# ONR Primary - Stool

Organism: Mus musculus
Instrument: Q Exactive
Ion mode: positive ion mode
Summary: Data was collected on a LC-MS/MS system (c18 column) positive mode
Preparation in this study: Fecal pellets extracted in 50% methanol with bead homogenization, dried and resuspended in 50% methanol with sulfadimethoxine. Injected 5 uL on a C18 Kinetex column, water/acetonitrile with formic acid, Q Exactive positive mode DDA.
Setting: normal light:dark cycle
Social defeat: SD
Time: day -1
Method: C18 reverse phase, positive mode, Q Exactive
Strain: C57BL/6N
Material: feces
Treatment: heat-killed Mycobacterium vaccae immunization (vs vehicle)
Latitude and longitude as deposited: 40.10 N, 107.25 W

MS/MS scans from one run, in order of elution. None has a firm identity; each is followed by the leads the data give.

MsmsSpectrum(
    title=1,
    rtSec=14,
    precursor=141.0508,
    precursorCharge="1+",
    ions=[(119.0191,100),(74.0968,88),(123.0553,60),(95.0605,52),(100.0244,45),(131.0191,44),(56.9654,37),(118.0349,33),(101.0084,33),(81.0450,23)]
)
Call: Formula: undetermined. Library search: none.

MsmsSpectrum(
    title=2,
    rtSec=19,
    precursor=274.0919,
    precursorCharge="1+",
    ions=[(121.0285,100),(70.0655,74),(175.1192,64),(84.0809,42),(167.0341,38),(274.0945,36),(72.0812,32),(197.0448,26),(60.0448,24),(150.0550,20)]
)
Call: Tentatively N-acetylneuraminate, CC(=O)NC1C(O)CC(O)(C(=O)O)OC1C(O)C(O)CO or a related isomer (C11H19NO9, [M+H-2H2O]+). Class: Organooxygen compounds.
Chance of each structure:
  N-acetylneuraminate, CC(=O)NC1C(O)CC(O)(C(=O)O)OC1C(O)C(O)CO as [M+H-2H2O]+ (50%)
  5-N-Acetyl-2-deoxy-2,3-didehydro-neuraminic acid, CC(=O)NC1C(O)C=C(C(=O)O)OC1C(O)C(O)CO as [M+H-H2O]+ (21%)
  N-acetyl-2,7-anhydro-alpha-neuraminic acid, CC(=O)NC1C(O)CC2(C(=O)O)OC(C(O)CO)C1O2 as [M+H-H2O]+ (4%)
  Aceneuramic acid, CC(=O)NC(C(O)CC(=O)C(=O)O)C(O)C(O)C(O)CO as [M+H-2H2O]+ (4%)
  CC(=O)NC1C2CC(O)(OC1C(O)C(O)CO)C(=O)O2 as [M+H-H2O]+ (3%)
  other (18%)
Fragment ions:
  60.0448: C2H6NO+
  70.0655: C4H8N+
  72.0812: C4H10N+
  84.0809: C5H10N+
  121.0285: C7H5O2+
  150.0550: C8H8NO2+
  167.0341: C8H7O4+
  197.0448: C9H9O5+
  274.0945: C11H16NO7+ (precursor)

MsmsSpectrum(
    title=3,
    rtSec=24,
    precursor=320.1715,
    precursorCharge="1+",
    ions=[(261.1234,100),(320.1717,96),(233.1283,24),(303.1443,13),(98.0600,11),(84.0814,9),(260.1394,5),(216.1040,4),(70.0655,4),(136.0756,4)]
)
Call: Tentatively N=C(N)NCCCC1NC(=O)C(Cc2ccc(O)cc2)NC1=O or a related isomer (C15H21N5O3, [M+H]+).
Chance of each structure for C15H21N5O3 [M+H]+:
  N=C(N)NCCCC1NC(=O)C(Cc2ccc(O)cc2)NC1=O (64%)
  other (36%)
Fragment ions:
  84.0814: C5H10N+
  98.0600: C5H8NO+
  233.1283: C13H17N2O2+
  260.1394: C14H18N3O2+
  261.1234: C14H17N2O3+
  303.1443: C15H19N4O3+
  320.1717: C15H22N5O3+ (precursor)

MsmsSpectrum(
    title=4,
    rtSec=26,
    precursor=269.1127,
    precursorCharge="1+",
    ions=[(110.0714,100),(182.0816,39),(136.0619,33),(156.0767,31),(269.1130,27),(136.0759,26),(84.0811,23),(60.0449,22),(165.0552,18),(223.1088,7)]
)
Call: Tentatively Ser-Tyr, NC(CO)C(=O)NC(Cc1ccc(O)cc1)C(=O)O or a related isomer (C12H16N2O5, [M+H]+).

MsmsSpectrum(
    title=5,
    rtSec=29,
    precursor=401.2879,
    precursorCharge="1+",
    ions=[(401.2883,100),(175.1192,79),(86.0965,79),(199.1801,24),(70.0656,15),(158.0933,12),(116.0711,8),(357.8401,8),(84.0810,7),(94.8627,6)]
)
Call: Likely leucylisoleucylarginine, CCC(C)C(NC(=O)C(N)CC(C)C)C(=O)NC(CCCN=C(N)N)C(=O)O or a close isomer (C18H36N6O4, [M+H]+). Class: Polypeptides. This scan alone may not settle the call.
Chance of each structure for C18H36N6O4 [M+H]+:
  leucylleucylarginine, CC(C)CC(N)C(=O)NC(CC(C)C)C(=O)NC(CCCN=C(N)N)C(=O)O (10%)
  leucylisoleucylarginine, CCC(C)C(NC(=O)C(N)CC(C)C)C(=O)NC(CCCN=C(N)N)C(=O)O (4%)
  other (86%)
Fragment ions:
  70.0656: C4H8N+
  84.0810: C5H10N+
  86.0965: C5H12N+
  116.0711: C5H10NO2+
  158.0933: C6H12N3O2+
  175.1192: C6H15N4O2+
  199.1801: C11H23N2O+
  401.2883: C18H37N6O4+ (precursor)

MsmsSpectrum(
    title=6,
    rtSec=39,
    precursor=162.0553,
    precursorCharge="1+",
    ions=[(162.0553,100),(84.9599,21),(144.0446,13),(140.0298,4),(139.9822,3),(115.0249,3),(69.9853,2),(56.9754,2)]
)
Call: Reads as metal adduct ion.

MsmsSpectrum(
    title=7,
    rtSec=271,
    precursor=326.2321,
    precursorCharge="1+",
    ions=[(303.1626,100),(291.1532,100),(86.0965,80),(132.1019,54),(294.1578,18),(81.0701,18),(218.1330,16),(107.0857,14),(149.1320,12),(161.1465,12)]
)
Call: The ion is C18H32NO4+. Some main peaks are unassigned, so the spectrum may be mixed.

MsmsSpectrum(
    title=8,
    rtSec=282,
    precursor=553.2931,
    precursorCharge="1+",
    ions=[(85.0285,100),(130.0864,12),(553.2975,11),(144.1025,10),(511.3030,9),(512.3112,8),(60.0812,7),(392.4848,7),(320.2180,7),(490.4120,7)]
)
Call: Low-mass fragments fit 144.1025 C7H14NO2+, 130.0864 C6H12NO2+, 85.0285 C4H5O2+, 60.0812 C3H10N+. Commonly read as 85.0285 (the acylcarnitine marker), though other structures fit. Formula: undetermined. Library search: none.

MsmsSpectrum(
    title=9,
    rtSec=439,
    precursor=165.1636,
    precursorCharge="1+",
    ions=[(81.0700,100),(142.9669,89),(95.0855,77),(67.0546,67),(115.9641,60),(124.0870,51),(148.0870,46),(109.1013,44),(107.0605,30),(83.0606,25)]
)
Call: The ion is C12H21+.

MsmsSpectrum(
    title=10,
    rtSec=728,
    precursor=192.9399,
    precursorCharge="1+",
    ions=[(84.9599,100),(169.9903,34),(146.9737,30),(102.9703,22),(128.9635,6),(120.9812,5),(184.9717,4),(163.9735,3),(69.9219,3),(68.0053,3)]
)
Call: Reads as inorganic or metal-containing ion.
